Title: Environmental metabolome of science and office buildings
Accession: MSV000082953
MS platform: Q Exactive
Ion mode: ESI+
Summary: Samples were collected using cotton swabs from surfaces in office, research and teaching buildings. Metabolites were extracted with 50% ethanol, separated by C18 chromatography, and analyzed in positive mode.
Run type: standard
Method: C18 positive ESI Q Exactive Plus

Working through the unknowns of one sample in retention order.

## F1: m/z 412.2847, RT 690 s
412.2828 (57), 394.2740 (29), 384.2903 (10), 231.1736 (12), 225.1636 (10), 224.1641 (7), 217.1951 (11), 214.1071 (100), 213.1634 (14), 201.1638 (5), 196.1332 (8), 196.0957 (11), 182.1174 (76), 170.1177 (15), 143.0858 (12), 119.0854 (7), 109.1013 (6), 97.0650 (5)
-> Losses from the precursor: H2O to 394.2740. Low-mass fragments fit 170.1177 C9H16NO2+, 143.0858 C11H11+, 119.0854 C9H11+, 109.1013 C8H13+.

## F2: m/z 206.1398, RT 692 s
206.1397 (68, precursor), 191.1429 (33), 189.1132 (27, C10H13N4+ loss of NH3), 179.0926 (61), 165.1133 (41, C8H13N4+ loss of C2H3N), 165.0768 (35), 164.0925 (49, C7H10N5+ loss of C3H6), 163.0974 (22, C8H11N4+ loss of C2H5N), 161.0820 (29, C8H9N4+ loss of C2H7N), 148.0865 (30, C8H10N3+ loss of C2H6N2), 137.0821 (100, C6H9N4+ loss of C4H7N), 124.0871 (25, C6H10N3+ loss of C4H6N2), 124.0505 (29), 122.0713 (30, C6H8N3+ loss of C4H8N2), 116.0530 (21), 112.0871 (21, C5H10N3+ loss of C5H6N2), 95.0607 (25, C5H7N2+ loss of C5H9N3), 73.0653 (30)
-> Ion formula probably C10H16N5+. Confidence 0.68.

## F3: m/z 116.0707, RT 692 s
116.0707 (29, precursor), 98.0605 (5, C5H8NO+ loss of H2O), 88.0761 (8, C4H10NO+ loss of CO), 82.0530 (4), 75.0558 (15), 74.0605 (5, C3H8NO+ loss of C2H2O), 74.0480 (4), 74.0242 (9, C2H4NO2+ loss of C3H6), 73.0766 (6), 73.0402 (4), 72.0813 (6, C4H10N+ loss of CO2), 71.0690 (4), 71.0498 (4, C4H7O+ loss of CH3NO), 70.0657 (100, C4H8N+ loss of CH2O2), 69.0705 (6), 60.0451 (5, C2H6NO+ loss of C3H4O), 59.0610 (6), 58.0658 (5, C3H8N+ loss of C2H2O2)
-> [M+H]+ of C5H9NO2; best candidate, uncertain: Proline, O=C(O)C1CCCN1. Confidence 0.64.
Chance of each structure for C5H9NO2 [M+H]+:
  Proline, O=C(O)C1CCCN1 0.64
  2-(prop-1-enylamino)acetic acid, CC=CNCC(=O)O 0.05
  none of these 0.31

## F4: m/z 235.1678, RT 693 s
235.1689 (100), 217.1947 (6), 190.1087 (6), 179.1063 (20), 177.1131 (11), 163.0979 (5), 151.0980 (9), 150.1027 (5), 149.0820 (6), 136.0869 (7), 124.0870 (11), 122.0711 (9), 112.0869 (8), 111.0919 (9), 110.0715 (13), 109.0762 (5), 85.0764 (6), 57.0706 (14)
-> Losses from the precursor: C4H8 to 179.1063. Low-mass fragments fit 163.0979 C8H11N4+, 151.0980 C7H11N4+, 150.1027 C8H12N3+, 136.0869 C7H10N3+, 124.0870 C6H10N3+, 122.0711 C6H8N3+, 112.0869 C5H10N3+, 110.0715 C5H8N3+, 85.0764 C4H9N2+, 57.0706 C4H9+. Candidate ion formulas, none certain: C10H24ClN4+, score 0.16.

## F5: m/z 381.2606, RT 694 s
381.2610 (100, precursor), 173.0783 (3, C6H14NaO4+), 171.0627 (25, C6H12NaO4+), 144.9985 (3), 90.9770 (2)
-> Ion formula probably C20H38NaO5+. Confidence 0.57.

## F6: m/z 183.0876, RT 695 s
183.0878 (12, precursor), 165.0771 (3), 141.9833 (5), 141.0766 (5, C5H9N4O+ loss of C2H2O), 138.1026 (3), 124.0870 (4), 118.9676 (5), 113.9638 (9), 113.0824 (4), 101.0349 (100, C3H5N2O2+ loss of C4H6N2), 100.0590 (3), 99.0556 (5, C4H7N2O+ loss of C3H4N2O), 97.0763 (4), 83.0244 (13, C3H3N2O+ loss of C4H8N2O)
-> Ion formula probably C7H11N4O2+. Confidence 0.56.

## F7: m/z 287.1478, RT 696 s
287.1469 (19, precursor), 263.8904 (14), 258.9099 (5), 245.8800 (4), 240.8741 (7), 235.8955 (12), 118.9673 (7), 113.0599 (100, C6H9O2+ loss of C8H14O4), 69.0341 (4, C4H5O+)
-> [M+H]+ of C14H22O6; best candidate, uncertain: C=C(C)C(=O)OCCOCCOCCOC(=O)C(=C)C. A better scan would help confirm this. Confidence 0.60.
Chance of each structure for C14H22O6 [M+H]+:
  C=C(C)C(=O)OCCOCCOCCOC(=O)C(=C)C 0.60
  none of these 0.40

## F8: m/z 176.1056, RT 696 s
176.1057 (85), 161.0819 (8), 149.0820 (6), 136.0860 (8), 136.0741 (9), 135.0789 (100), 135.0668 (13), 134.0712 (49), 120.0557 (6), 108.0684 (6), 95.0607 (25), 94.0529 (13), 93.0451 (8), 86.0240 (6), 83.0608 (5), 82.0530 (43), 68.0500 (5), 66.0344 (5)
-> Low-mass fragments fit 135.0668 C6H7N4+, 134.0712 C7H8N3+, 120.0557 C6H6N3+, 68.0500 C4H6N+.

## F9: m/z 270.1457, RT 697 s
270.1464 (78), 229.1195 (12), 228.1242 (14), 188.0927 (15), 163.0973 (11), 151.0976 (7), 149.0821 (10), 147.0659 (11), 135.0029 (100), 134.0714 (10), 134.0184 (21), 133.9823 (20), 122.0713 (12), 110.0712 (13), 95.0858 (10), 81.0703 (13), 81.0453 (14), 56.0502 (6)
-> Low-mass fragments fit 134.0714 C7H8N3+, 122.0713 C6H8N3+, 110.0712 C5H8N3+, 95.0858 C7H11+, 81.0703 C6H9+, 81.0453 C4H5N2+, 56.0502 C3H6N+.

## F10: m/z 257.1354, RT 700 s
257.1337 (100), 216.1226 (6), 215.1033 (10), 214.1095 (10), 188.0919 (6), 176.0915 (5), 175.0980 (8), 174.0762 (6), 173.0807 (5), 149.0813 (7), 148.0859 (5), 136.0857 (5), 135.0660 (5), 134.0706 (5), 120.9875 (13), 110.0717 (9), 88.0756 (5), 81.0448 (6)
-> Low-mass fragments fit 149.0813 C6H13O4+, 110.0717 C5H8N3+, 88.0756 C4H10NO+, 81.0448 C4H5N2+.

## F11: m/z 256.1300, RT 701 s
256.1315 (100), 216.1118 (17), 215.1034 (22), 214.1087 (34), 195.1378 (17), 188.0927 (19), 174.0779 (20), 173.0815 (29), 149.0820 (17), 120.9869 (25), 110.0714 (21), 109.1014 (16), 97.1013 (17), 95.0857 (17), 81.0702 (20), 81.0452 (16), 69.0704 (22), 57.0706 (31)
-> Losses from the precursor: C6H10O4 to 110.0714. Low-mass fragments fit 174.0779 C8H8N5+, 110.0714 C5H8N3+, 109.1014 C8H13+, 97.1013 C7H13+, 95.0857 C7H11+, 81.0702 C6H9+, 81.0452 C4H5N2+, 69.0704 C5H9+, 57.0706 C4H9+.

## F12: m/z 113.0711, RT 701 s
113.0711 (7, precursor), 96.0810 (4), 95.0607 (4, C5H7N2+ loss of H2O), 84.0640 (4), 83.0608 (100, C4H7N2+ loss of CH2O), 70.0657 (6, C4H8N+ loss of HNCO), 70.0293 (5, C3H4NO+ loss of C2H5N), 69.0340 (4, C4H5O+ loss of CH4N2), 54.0345 (13, C3H4N+ loss of C2H5NO)
-> C5H9N2O+; most likely C5H8N2O as [M+H]+. No structure assigned. Confidence 0.86.

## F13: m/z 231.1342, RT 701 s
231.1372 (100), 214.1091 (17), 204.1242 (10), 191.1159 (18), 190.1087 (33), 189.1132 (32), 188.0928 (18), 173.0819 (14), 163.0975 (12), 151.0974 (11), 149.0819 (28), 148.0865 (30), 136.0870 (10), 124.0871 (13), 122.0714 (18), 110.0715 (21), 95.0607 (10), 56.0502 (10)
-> Losses from the precursor: NH3 to 214.1091, HCN to 204.1242. Low-mass fragments fit 148.0865 C8H10N3+, 136.0870 C7H10N3+, 124.0871 C6H10N3+, 122.0714 C6H8N3+, 110.0715 C5H8N3+, 95.0607 C5H7N2+, 56.0502 C3H6N+.

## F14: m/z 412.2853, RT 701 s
412.2838 (54, precursor), 394.2741 (24, C26H36NO2+ loss of H2O), 384.2885 (8), 231.1738 (9, C16H23O+ loss of C10H15NO2), 225.1634 (10, C17H21+ loss of C9H17NO3), 224.1641 (6, C13H22NO2+ loss of C13H16O), 217.1947 (8, C16H25+ loss of C10H13NO3), 214.1071 (100), 213.1637 (16, C16H21+ loss of C10H17NO3), 199.1474 (5), 196.1328 (7, C11H18NO2+), 196.0966 (11, C10H14NO3+), 183.1196 (5), 182.1174 (76, C10H16NO2+), 170.1172 (17, C9H16NO2+), 143.0855 (8, C11H11+), 119.0854 (6, C9H11+), 109.1012 (5, C8H13+)
-> The ion is C26H38NO3+. Likely class: Prenol lipids. Confidence 0.99.

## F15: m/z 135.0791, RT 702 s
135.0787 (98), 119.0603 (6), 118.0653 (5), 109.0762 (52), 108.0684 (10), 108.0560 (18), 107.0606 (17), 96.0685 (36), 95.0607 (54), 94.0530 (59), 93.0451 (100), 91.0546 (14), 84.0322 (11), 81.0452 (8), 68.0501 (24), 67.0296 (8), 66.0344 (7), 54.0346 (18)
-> Losses from the precursor: HCN to 108.0684. Low-mass fragments fit 119.0603 C7H7N2+, 108.0560 C5H6N3+, 107.0606 C6H7N2+, 95.0607 C5H7N2+, 93.0451 C5H5N2+, 91.0546 C7H7+, 81.0452 C4H5N2+, 68.0501 C4H6N+, 67.0296 C3H3N2+, 66.0344 C4H4N+.

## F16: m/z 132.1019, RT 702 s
132.1017 (4, precursor), 106.0530 (3), 105.0700 (4), 105.0450 (6), 87.1001 (4), 86.0968 (100, C5H12N+ loss of CH2O2), 69.0705 (4), 68.0137 (3), 65.0266 (4), 55.0186 (4, C3H3O+ loss of C3H11NO)
-> Tentatively Leucine, CC(C)CC(N)C(=O)O or a related isomer (C6H13NO2, [M+H]+). Likely class: Carboxylic acids and derivatives. Confidence 0.52.
Chance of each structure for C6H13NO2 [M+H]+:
  Leucine, CC(C)CC(N)C(=O)O 0.52
  Isoleucine, CCC(C)C(N)C(=O)O 0.05
  none of these 0.43

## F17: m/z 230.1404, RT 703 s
230.1405 (100, precursor), 191.1166 (4, C9H13N5+•), 190.1086 (5, C9H12N5+ loss of C3H4), 189.1136 (11, C10H13N4+ loss of C2H3N), 188.0918 (10), 187.0974 (5, C10H11N4+ loss of C2H5N), 173.0819 (3, C9H9N4+ loss of C3H7N), 163.0977 (5, C8H11N4+ loss of C4H5N), 149.0815 (8, C7H9N4+ loss of C5H7N), 148.0864 (14, C8H10N3+ loss of C4H6N2), 147.0661 (7, C7H7N4+ loss of C5H9N), 136.0868 (4, C7H10N3+ loss of C5H6N2), 124.0870 (4, C6H10N3+ loss of C6H6N2), 122.0712 (4, C6H8N3+ loss of C6H8N2), 110.0713 (5, C5H8N3+ loss of C7H8N2), 106.0404 (3, C5H4N3+ loss of C7H12N2), 81.0451 (4, C4H5N2+ loss of C8H11N3), 58.0659 (5, C3H8N+ loss of C9H8N4)
-> Ion formula probably C12H16N5+. Another ion of the same compound would help confirm this. Confidence 0.84.

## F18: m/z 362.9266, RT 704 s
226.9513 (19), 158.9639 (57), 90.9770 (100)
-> Likely salt cluster ion: C5H5O10Na6+. Confidence 0.94.

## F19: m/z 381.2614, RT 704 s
381.2607 (100, precursor), 175.0985 (1), 173.0786 (5, C6H14NaO4+), 171.0625 (27, C6H12NaO4+), 90.9769 (2)
-> Ion formula probably C20H38NaO5+. Confidence 0.67.

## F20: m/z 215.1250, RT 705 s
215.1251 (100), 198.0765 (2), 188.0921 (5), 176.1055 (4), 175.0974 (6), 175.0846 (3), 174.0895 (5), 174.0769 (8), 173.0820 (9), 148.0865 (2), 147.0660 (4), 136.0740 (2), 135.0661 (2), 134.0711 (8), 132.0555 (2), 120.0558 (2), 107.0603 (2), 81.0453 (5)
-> Low-mass fragments fit 148.0865 C8H10N3+, 134.0711 C7H8N3+, 120.0558 C6H6N3+, 107.0603 C6H7N2+.

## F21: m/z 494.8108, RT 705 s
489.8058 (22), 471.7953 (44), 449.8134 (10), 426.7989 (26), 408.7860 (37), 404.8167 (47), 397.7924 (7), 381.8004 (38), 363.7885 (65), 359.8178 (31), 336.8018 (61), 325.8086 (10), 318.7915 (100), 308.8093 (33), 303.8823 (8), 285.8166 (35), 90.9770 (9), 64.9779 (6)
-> Reads as inorganic or metal-containing ion. Confidence 0.80.

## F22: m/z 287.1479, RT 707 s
287.1464 (21, precursor), 263.8900 (10), 258.9099 (5), 245.8802 (5), 240.8731 (7), 235.8947 (14), 212.8791 (4), 118.9672 (5), 114.0632 (3), 113.0599 (100, C6H9O2+ loss of C8H14O4), 69.0342 (8, C4H5O+)
-> [M+H]+ of C14H22O6; best candidate, uncertain: C=C(C)C(=O)OCCOCCOCCOC(=O)C(=C)C. A better scan would help confirm this. Confidence 0.63.
Chance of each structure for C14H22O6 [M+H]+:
  C=C(C)C(=O)OCCOCCOCCOC(=O)C(=C)C 0.63
  none of these 0.37

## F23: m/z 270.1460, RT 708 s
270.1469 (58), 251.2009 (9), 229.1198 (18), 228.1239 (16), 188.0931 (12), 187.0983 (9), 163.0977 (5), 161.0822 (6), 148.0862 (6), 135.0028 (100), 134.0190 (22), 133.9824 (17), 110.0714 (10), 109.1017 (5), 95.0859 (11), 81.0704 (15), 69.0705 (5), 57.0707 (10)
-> Low-mass fragments fit 161.0822 C8H9N4+, 110.0714 C5H8N3+, 109.1017 C8H13+, 95.0859 C7H11+, 81.0704 C6H9+, 69.0705 C5H9+.

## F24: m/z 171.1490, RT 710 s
171.1490 (100, precursor), 154.1337 (5), 113.1075 (4, C6H13N2+ loss of C3H6O), 111.0919 (4, C6H11N2+ loss of C3H8O), 89.0713 (74, C3H9N2O+ loss of C6H10), 86.0969 (3, C5H12N+ loss of C4H7NO), 83.0860 (11, C6H11+ loss of C3H8N2O), 74.0481 (4), 72.0449 (43, C3H6NO+ loss of C6H13N), 69.0704 (4, C5H9+ loss of C4H10N2O), 59.0611 (3, C2H7N2+ loss of C7H12O), 55.0549 (4, C4H7+ loss of C5H12N2O)
-> C9H19N2O+; most likely C9H18N2O as [M+H]+. No structure assigned. Confidence 0.87.
Chance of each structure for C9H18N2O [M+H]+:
  3-Cyclohexyl-1,1-dimethylurea, CN(C)C(=O)NC1CCCCC1 0.27
  none of these 0.73

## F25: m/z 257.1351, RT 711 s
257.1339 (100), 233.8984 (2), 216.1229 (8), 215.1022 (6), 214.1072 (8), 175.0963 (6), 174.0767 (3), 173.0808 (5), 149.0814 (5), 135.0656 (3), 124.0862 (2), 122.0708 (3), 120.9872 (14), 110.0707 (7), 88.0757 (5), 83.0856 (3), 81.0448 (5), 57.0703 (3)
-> Low-mass fragments fit 135.0656 C5H11O4+, 88.0757 C4H10NO+, 83.0856 C6H11+, 57.0703 C4H9+.
